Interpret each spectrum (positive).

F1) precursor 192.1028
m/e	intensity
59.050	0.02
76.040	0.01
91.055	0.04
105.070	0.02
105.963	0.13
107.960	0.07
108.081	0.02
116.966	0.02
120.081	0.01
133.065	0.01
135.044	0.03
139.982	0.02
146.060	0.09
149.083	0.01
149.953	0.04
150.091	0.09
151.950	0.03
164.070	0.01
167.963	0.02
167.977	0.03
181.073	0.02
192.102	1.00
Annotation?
Best ion formula, uncertain: C11H14NO2+. This spectrum alone may not be enough to confirm it. RT 2.3 min.

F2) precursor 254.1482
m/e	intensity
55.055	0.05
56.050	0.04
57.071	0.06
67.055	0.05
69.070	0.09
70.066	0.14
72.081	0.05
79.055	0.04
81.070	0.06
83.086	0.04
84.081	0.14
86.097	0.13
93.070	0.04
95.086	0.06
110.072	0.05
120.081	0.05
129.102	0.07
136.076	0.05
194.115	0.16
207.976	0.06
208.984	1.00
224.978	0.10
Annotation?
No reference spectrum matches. No confident formula. Low-mass fragments fit 120.081 C8H10N+, 95.086 C7H11+, 86.097 C5H12N+, 84.081 C5H10N+, 81.070 C6H9+, 72.081 C4H10N+, 70.066 C4H8N+, 69.070 C5H9+, 57.071 C4H9+. RT 2.2 min.

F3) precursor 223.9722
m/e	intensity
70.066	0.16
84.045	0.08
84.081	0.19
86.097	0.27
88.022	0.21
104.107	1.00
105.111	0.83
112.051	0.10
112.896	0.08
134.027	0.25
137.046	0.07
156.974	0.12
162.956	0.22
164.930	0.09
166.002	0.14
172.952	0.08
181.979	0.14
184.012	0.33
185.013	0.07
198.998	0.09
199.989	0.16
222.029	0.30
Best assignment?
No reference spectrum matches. No confident formula. RT 0.3 min.

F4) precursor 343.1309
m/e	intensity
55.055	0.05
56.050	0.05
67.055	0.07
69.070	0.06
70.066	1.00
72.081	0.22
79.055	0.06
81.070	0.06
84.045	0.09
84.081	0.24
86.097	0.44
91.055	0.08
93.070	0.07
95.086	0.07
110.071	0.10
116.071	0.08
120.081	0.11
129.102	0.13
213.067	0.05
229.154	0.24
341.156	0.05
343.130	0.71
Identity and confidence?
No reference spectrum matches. Tentative formulas, best first: C15H23N2O5S+ 0.11. Low-mass fragments fit 120.081 C8H10N+, 116.071 C5H10NO2+, 110.071 C5H8N3+, 95.086 C7H11+, 93.070 C7H9+, 91.055 C7H7+, 86.097 C5H12N+, 84.081 C5H10N+, 84.045 C4H6NO+, 81.070 C6H9+, 79.055 C6H7+, 72.081 C4H10N+, 70.066 C4H8N+, 69.070 C5H9+, 67.055 C5H7+, 56.050 C3H6N+, 55.055 C4H7+. Often a marker: 86.097 (leucine or isoleucine immonium), 84.081 (lysine or pipecolate immonium), 70.066 (proline immonium); isomers are possible. RT 2.3 min.

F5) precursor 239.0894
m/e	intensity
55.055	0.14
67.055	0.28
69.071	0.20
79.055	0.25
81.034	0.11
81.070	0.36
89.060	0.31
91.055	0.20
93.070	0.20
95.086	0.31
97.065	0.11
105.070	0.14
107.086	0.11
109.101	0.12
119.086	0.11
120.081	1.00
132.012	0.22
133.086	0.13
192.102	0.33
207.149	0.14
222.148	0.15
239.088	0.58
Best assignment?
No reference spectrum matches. No confident formula. Low-mass fragments fit 120.081 C8H10N+, 109.101 C8H13+, 107.086 C8H11+, 97.065 C6H9O+, 95.086 C7H11+, 93.070 C7H9+, 89.060 C4H9O2+, 81.070 C6H9+, 81.034 C5H5O+, 79.055 C6H7+, 69.071 C5H9+, 67.055 C5H7+, 55.055 C4H7+. Often a marker: 120.081 (phenylalanine immonium), 89.060 (polyethylene glycol unit); isomers are possible. RT 2.4 min.

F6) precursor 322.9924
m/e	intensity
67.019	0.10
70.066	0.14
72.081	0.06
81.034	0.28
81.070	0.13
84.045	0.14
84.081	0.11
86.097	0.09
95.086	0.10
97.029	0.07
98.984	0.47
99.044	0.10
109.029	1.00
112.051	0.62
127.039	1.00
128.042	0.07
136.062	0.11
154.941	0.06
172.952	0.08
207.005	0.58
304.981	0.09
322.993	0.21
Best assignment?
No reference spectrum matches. No confident formula. Low-mass fragments fit 112.051 C4H6N3O+, 99.044 C5H7O2+, 97.029 C5H5O2+, 95.086 C7H11+, 86.097 C5H12N+, 84.081 C5H10N+, 84.045 C4H6NO+, 81.070 C6H9+, 81.034 C5H5O+, 72.081 C4H10N+, 70.066 C4H8N+, 67.019 C4H3O+. RT 0.6 min.

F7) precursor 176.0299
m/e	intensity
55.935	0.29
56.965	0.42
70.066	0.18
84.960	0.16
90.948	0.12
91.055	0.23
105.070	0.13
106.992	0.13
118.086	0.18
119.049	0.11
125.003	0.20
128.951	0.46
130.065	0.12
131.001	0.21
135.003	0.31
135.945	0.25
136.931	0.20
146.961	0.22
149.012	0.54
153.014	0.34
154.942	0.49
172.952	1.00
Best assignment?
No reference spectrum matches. No confident formula. RT 1.0 min.

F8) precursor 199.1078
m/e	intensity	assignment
55.055	0.38	C4H7+
57.071	0.35	C4H9+
67.055	0.35	C5H7+
69.070	0.42	C5H9+
70.066	1.00	C4H8N+
71.050	0.32	C4H7O+
72.081	0.43	C4H10N+
81.070	0.42	C6H9+
84.045	0.49	C4H6NO+
84.081	0.59	C5H10N+
86.060	0.32	C4H8NO+
86.097	0.41	C5H12N+
95.086	0.39	C7H11+
98.984	0.80
130.982	0.38
144.997	0.55
154.086	0.43	C8H12NO2+ (CH3NO lost)
172.952	0.54
174.984	0.51
176.978	0.51
182.117	0.46
199.107	0.46	C9H15N2O3+ precursor
Identity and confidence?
Best ion formula, uncertain: C9H15N2O3+. Confidence 0.79. RT 0.5 min.

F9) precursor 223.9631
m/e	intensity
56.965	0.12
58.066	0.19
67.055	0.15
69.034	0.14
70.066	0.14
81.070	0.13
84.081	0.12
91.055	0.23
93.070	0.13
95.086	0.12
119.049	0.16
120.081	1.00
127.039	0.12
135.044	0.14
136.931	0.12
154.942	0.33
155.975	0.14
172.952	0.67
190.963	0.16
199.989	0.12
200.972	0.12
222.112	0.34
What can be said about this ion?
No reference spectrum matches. No confident formula. RT 0.5 min.

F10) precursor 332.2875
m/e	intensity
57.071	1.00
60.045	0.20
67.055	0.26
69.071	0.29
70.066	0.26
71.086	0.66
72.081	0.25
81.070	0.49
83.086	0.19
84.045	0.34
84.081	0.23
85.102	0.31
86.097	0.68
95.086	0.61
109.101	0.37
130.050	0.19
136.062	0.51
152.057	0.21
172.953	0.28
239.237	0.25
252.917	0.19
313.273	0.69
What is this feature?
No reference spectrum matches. No confident formula. Low-mass fragments fit 130.050 C5H8NO3+, 109.101 C8H13+, 95.086 C7H11+, 86.097 C5H12N+, 85.102 C6H13+, 84.081 C5H10N+, 84.045 C4H6NO+, 83.086 C6H11+, 81.070 C6H9+, 72.081 C4H10N+, 71.086 C5H11+, 70.066 C4H8N+, 69.071 C5H9+, 67.055 C5H7+, 60.045 C2H6NO+, 57.071 C4H9+. Often a marker: 86.097 (leucine or isoleucine immonium), 84.081 (lysine or pipecolate immonium), 84.045 (glutamate or glutamine fragment); isomers are possible. RT 0.9 min.

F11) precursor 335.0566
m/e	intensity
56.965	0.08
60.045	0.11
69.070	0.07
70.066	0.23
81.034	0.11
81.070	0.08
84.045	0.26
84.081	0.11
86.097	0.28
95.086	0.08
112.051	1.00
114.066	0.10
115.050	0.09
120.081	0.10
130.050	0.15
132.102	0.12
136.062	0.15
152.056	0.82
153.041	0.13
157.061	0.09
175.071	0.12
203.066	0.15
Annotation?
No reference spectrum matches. No confident formula. Low-mass fragments fit 130.050 C5H8NO3+, 120.081 C8H10N+, 115.050 C4H7N2O2+, 114.066 C4H8N3O+, 112.051 C4H6N3O+, 95.086 C7H11+, 86.097 C5H12N+, 84.081 C5H10N+, 84.045 C4H6NO+, 81.070 C6H9+, 81.034 C5H5O+, 70.066 C4H8N+, 69.070 C5H9+, 60.045 C2H6NO+. Often a marker: 86.097 (leucine or isoleucine immonium), 84.045 (glutamate or glutamine fragment), 70.066 (proline immonium); isomers are possible. RT 0.7 min.

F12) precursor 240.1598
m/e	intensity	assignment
55.055	0.41	C4H7+
57.071	0.30	C4H9+
67.055	0.70	C5H7+
69.071	0.48	C5H9+
79.055	0.62	C6H7+
81.070	0.80	C6H9+
83.050	0.45	C5H7O+
89.060	0.75
91.055	0.52	C7H7+
93.070	0.58	C7H9+
95.086	0.82	C7H11+
97.065	0.38	C6H9O+
105.070	0.35	C8H9+
107.086	0.41	C8H11+
111.044	0.48	C6H7O2+
119.086	0.37	C9H11+
121.101	0.30	C9H13+
133.086	0.36
134.096	0.28	C9H12N+
167.143	0.30	C11H19O+ (C2H3NO2 lost)
168.057	1.00
222.148	0.49
Best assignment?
Best ion formula, uncertain: C13H22NO3+. Confidence 0.79. RT 2.4 min.

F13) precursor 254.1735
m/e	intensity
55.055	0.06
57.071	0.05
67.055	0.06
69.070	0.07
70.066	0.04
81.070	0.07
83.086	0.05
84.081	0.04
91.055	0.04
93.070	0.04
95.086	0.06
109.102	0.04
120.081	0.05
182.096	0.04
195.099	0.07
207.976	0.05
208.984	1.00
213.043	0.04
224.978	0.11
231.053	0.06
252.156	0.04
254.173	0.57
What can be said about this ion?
Best ion formula, uncertain: C12H25NNaO3+. This ion alone may not settle the call. RT 2.3 min.

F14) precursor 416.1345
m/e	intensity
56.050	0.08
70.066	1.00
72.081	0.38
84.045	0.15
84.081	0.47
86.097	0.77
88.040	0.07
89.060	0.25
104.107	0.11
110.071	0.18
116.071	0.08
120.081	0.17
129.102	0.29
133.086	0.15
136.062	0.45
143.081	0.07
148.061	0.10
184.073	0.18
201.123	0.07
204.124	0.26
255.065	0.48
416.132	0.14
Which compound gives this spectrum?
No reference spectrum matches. No confident formula. Low-mass fragments fit 143.081 C6H11N2O2+, 120.081 C8H10N+, 116.071 C5H10NO2+, 110.071 C5H8N3+, 104.107 C5H14NO+, 89.060 C4H9O2+, 88.040 C3H6NO2+, 86.097 C5H12N+, 84.081 C5H10N+, 84.045 C4H6NO+, 72.081 C4H10N+, 70.066 C4H8N+, 56.050 C3H6N+. Often a marker: 120.081 (phenylalanine immonium), 110.071 (histidine immonium), 89.060 (polyethylene glycol unit); isomers are possible. RT 2.3 min.

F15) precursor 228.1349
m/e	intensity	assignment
67.055	0.12	C5H7+
69.070	0.17	C5H9+
70.066	0.56	C4H8N+
72.081	0.15	C4H10N+
81.070	0.11	C6H9+
83.061	0.09	C4H7N2+
84.045	0.08	C4H6NO+
84.081	0.23	C5H10N+
86.097	0.62	C5H12N+
87.056	0.13	C3H7N2O+
95.086	0.09	C7H11+
97.040	0.10	C4H5N2O+
105.070	0.18	C8H9+
114.066	0.14	C4H8N3O+
116.071	0.19	C5H10NO2+
126.067	0.14	C5H8N3O+
129.102	0.13	C6H13N2O+ (C4H5NO2 lost)
139.123	0.22	C8H15N2+ (C2H3NO3 lost)
172.006	0.22
182.129	0.63	C9H16N3O+ (CH2O2 lost)
183.023	0.14
228.135	1.00	C10H18N3O3+ precursor
Annotation?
Best ion formula, uncertain: C10H18N3O3+. This spectrum alone may not be enough to confirm it. Confidence 0.75. RT 2.2 min.

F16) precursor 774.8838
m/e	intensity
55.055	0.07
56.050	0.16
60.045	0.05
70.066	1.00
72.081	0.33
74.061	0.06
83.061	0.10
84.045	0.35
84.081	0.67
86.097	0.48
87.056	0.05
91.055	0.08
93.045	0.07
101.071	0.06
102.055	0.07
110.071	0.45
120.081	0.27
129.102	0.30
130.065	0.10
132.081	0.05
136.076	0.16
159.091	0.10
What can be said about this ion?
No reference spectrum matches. No confident formula. Low-mass fragments fit 159.091 C10H11N2+, 132.081 C9H10N+, 130.065 C9H8N+, 120.081 C8H10N+, 110.071 C5H8N3+, 102.055 C4H8NO2+, 101.071 C4H9N2O+, 93.045 C5H5N2+, 91.055 C7H7+, 87.056 C3H7N2O+, 86.097 C5H12N+, 84.081 C5H10N+, 84.045 C4H6NO+, 83.061 C4H7N2+, 74.061 C3H8NO+, 72.081 C4H10N+, 70.066 C4H8N+, 60.045 C2H6NO+, 56.050 C3H6N+, 55.055 C4H7+. Often a marker: 120.081 (phenylalanine immonium), 110.071 (histidine immonium), 86.097 (leucine or isoleucine immonium); isomers are possible. RT 2.5 min.

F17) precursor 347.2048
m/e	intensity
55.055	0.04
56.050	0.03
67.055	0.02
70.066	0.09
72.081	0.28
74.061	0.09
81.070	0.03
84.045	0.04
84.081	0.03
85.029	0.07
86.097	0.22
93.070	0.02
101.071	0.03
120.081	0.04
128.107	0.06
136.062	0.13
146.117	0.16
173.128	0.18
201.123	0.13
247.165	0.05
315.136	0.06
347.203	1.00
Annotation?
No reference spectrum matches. No confident formula. Low-mass fragments fit 120.081 C8H10N+, 101.071 C4H9N2O+, 93.070 C7H9+, 86.097 C5H12N+, 85.029 C4H5O2+, 84.081 C5H10N+, 84.045 C4H6NO+, 81.070 C6H9+, 74.061 C3H8NO+, 72.081 C4H10N+, 70.066 C4H8N+, 67.055 C5H7+, 56.050 C3H6N+, 55.055 C4H7+. Often a marker: 86.097 (leucine or isoleucine immonium), 70.066 (proline immonium); isomers are possible. RT 2.3 min.

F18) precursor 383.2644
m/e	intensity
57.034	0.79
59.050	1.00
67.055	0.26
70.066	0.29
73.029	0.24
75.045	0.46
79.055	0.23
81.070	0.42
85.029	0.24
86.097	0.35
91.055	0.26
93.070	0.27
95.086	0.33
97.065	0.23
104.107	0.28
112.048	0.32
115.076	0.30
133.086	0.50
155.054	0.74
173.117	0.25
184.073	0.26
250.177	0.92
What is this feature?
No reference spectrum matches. Tentative formulas, best first: C19H35N4O4+ 0.19. Low-mass fragments fit 104.107 C5H14NO+, 97.065 C6H9O+, 95.086 C7H11+, 93.070 C7H9+, 91.055 C7H7+, 86.097 C5H12N+, 85.029 C4H5O2+, 81.070 C6H9+, 79.055 C6H7+, 75.045 C3H7O2+, 73.029 C3H5O2+, 70.066 C4H8N+, 67.055 C5H7+, 59.050 C3H7O+, 57.034 C3H5O+. Often a marker: 104.107 (choline), 91.055 (benzyl or tropylium), 70.066 (proline immonium); isomers are possible. RT 2.4 min.

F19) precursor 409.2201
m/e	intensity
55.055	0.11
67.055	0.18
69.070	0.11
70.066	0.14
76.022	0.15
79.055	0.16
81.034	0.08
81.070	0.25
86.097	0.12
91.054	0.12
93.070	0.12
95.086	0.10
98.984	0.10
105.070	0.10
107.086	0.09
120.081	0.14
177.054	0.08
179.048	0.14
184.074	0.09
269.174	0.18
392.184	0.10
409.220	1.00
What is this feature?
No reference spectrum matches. No confident formula. Low-mass fragments fit 120.081 C8H10N+, 107.086 C8H11+, 105.070 C8H9+, 95.086 C7H11+, 93.070 C7H9+, 91.054 C7H7+, 86.097 C5H12N+, 81.070 C6H9+, 81.034 C5H5O+, 79.055 C6H7+, 70.066 C4H8N+, 69.070 C5H9+, 67.055 C5H7+, 55.055 C4H7+. Often a marker: 120.081 (phenylalanine immonium), 91.054 (benzyl or tropylium), 70.066 (proline immonium); isomers are possible. RT 2.5 min.

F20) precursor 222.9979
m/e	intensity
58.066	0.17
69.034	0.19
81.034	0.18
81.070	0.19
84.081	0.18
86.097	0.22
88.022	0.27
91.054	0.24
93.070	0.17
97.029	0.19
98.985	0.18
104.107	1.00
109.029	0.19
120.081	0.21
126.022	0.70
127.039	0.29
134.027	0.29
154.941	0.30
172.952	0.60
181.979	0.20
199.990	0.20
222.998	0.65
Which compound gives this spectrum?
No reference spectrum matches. No confident formula. RT 0.4 min.

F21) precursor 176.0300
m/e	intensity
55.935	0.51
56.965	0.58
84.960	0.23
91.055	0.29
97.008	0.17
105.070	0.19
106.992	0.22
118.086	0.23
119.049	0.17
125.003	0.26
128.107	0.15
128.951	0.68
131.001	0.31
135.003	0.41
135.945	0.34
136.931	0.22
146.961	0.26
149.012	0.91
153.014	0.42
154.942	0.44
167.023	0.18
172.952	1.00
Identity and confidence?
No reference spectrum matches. No confident formula. RT 1.7 min.

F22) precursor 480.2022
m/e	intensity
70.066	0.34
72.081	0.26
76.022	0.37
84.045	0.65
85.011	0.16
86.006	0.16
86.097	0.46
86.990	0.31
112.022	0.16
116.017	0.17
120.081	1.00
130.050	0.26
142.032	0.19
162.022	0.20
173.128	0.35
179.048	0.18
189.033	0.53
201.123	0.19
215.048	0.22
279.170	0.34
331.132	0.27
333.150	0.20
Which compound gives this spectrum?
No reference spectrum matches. No confident formula. Low-mass fragments fit 130.050 C5H8NO3+, 120.081 C8H10N+, 86.097 C5H12N+, 84.045 C4H6NO+, 72.081 C4H10N+, 70.066 C4H8N+. Often a marker: 120.081 (phenylalanine immonium), 84.045 (glutamate or glutamine fragment), 70.066 (proline immonium); isomers are possible. RT 2.4 min.

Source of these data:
Organism or sample type: Mus musculus
Acquired on: Q Exactive Plus
Material: oesophagus
Strain: C3H/HeJ
Method: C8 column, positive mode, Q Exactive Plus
Time: 17 days after infection
Health: acute Chagas disease
Treatment: infected, vehicle (water)
Title: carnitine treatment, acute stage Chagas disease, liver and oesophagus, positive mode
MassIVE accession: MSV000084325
